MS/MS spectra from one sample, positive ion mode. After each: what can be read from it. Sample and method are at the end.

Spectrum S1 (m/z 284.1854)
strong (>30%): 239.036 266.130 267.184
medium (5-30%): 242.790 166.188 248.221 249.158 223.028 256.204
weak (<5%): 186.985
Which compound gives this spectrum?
Tentative composition C15H26NO4+. Some main peaks are unassigned, so the spectrum may be mixed. tR 6.2 min.

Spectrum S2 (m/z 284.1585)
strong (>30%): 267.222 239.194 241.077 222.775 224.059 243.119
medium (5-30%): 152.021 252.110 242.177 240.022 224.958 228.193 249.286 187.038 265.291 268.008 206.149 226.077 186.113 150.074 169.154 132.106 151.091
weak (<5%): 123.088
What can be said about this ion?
Tentative composition C11H23N3NaO4+. Another ion of the same compound would help confirm this. Some main peaks are unassigned, so the spectrum may be mixed. tR 3.5 min.

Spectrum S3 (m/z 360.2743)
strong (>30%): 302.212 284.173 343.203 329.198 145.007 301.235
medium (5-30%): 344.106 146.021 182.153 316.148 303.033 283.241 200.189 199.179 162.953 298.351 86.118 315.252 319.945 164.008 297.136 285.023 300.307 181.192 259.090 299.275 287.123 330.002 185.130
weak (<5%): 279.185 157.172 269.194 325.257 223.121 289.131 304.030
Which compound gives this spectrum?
Ion formula C19H38NO5+; adduct and structure open. This scan alone may not settle the call. Some main peaks are unassigned, so the spectrum may be mixed. tR 6.2 min.

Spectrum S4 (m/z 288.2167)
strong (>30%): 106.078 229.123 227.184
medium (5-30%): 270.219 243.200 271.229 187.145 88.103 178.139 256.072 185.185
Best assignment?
Tentative composition C15H30NO4+. Some main peaks are unassigned, so the spectrum may be mixed. tR 4.5 min.

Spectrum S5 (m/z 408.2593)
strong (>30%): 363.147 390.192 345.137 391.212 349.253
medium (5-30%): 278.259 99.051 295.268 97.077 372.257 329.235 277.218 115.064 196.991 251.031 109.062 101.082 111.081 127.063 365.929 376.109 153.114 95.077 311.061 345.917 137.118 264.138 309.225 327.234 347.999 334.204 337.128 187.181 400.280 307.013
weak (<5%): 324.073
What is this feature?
By mass alone: 101.082 C3H9N4+, 97.077 C5H9N2+. tR 7.4 min.

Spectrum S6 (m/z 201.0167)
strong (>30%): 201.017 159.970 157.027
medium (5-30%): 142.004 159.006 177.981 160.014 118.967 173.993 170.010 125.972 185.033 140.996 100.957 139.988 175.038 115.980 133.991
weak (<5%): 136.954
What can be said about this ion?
Losses from the precursor: C2H2O to 159.006, CO2 to 157.027. tR 0.5 min.

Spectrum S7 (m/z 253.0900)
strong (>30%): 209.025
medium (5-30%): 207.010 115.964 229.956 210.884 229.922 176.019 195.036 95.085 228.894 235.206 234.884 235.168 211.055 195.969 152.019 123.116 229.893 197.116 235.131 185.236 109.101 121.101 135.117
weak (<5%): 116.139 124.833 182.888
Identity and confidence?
By mass alone: 135.117 C10H15+, 121.101 C9H13+, 109.101 C8H13+, 95.085 C7H11+. tR 0.9 min.

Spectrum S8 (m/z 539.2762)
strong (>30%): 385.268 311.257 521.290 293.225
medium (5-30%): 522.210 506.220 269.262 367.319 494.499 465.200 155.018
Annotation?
Tentative composition C28H44O8P+. tR 3.1 min.

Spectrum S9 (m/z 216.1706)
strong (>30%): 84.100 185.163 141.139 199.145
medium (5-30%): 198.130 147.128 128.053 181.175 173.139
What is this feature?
Ion formula C10H22N3O2+; adduct and structure open. This scan alone may not settle the call. tR 5.0 min.

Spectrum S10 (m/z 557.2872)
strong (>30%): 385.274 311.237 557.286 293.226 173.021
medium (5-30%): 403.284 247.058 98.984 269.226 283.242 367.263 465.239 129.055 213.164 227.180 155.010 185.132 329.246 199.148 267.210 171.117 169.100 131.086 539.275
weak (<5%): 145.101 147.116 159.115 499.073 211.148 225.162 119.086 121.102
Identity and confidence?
Likely the lipid LPG 22:6 (C28H45O9P, [M+H]+). tR 3.0 min.
Annotated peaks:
- 98.984 H4O4P+
- 119.086 C9H11+
- 121.102 C9H13+
- 129.055 C6H9O3+
- 131.086 C10H11+
- 145.101 C11H13+
- 147.116 C11H15+
- 155.010 C3H8O5P+
- 169.100 C13H13+
- 171.117 C13H15+
- 173.021 C3H10O6P+
- 185.132 C14H17+
- 199.148 C15H19+
- 211.148 C16H19+
- 213.164 C16H21+
- 225.162 C10H26O3P+
- 227.180 C17H23+
- 247.058 C6H16O8P+
- 267.210 C20H27+
- 269.226 C20H29+
- 283.242 C21H31+
- 293.226 C22H29+
- 311.237 C22H31O+
- 385.274 C25H37O3+
- 403.284 C25H39O4+
- 465.239 C25H38O6P+
- 539.275 C28H44O8P+
- 557.286 C28H46O9P+ (precursor)

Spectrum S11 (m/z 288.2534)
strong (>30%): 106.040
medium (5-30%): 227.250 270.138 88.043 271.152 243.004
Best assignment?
Tentative composition C16H34NO3+. Some main peaks are unassigned, so the spectrum may be mixed. tR 5.5 min.

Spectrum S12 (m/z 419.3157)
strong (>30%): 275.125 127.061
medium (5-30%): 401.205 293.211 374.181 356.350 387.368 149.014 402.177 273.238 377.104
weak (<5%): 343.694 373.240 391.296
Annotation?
Tentative composition C26H43O4+. This scan alone may not settle the call. Some main peaks are unassigned, so the spectrum may be mixed. tR 5.4 min.

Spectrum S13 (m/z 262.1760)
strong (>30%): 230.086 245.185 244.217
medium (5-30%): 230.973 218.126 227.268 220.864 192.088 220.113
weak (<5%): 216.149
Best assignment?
Tentative composition C11H24N3O4+. This scan alone may not settle the call. Some main peaks are unassigned, so the spectrum may be mixed. tR 4.5 min.

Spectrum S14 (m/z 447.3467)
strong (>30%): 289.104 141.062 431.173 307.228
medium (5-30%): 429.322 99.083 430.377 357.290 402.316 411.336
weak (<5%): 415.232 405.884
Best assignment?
Tentative composition C28H47O4+. Some main peaks are unassigned, so the spectrum may be mixed. tR 4.8 min.

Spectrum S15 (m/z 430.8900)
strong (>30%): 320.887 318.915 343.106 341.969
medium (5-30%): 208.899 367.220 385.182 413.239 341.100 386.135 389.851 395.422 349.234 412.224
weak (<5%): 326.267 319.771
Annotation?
Reads as inorganic or metal-containing ion. This scan alone may not settle the call. tR 2.6 min.

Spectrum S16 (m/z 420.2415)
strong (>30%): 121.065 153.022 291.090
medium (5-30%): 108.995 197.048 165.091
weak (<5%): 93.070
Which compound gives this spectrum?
[M+NH4]+ of C20H34O6S, probably entsufon, CC(C)(C)CC(C)(C)c1ccc(OCCOCCOCCS(=O)(=O)O)cc1. tR 3.0 min.
Annotated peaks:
- 93.070 C7H9+
- 108.995 C2H5O3S+
- 121.065 C8H9O+
- 153.022 C4H9O4S+ (piece *CCOCCS(=O)(=O)O)
- 165.091 C10H13O2+
- 197.048 C6H13O5S+ (piece *CCOCCOCCS(=O)(=O)O)
- 291.090 C12H19O6S+ (piece *c1ccc(OCCOCCOCCS(=O)(=O)O)cc1)
Candidates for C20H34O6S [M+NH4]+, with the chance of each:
- entsufon, CC(C)(C)CC(C)(C)c1ccc(OCCOCCOCCS(=O)(=O)O)cc1 81%
- other 19%

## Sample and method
Source: Mus musculus
Mass spectrometer: LTQ Orbitrap Velos
Time: 4 days
Method: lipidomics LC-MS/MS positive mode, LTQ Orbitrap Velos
Material: lung
Study: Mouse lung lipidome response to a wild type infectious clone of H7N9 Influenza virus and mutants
